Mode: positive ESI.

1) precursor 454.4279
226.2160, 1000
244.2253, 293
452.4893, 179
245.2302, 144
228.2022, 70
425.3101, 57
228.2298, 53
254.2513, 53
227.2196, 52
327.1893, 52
Ion C28H56NO3+, likely [M+H]+ of C28H55NO3; structure open. A better scan would help confirm this. Confidence 0.73. Retention time: 551 s.
Peaks: m/z 226.2160 C14H28NO+; m/z 244.2253 C14H30NO2+
Possible structures for C28H55NO3 [M+H]+ (probability): 12-(hexadecanoylamino)dodecanoic acid, CCCCCCCCCCCCCCCC(=O)NCCCCCCCCCCCC(=O)O 31%; not listed 69%

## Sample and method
Species: Homo sapiens
MS platform: maXis
Preparation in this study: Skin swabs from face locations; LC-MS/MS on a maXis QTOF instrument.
Time: day 1, 24 hours after first use
Material: facial skin swab
Treatment: Colgate facial cleanser
Data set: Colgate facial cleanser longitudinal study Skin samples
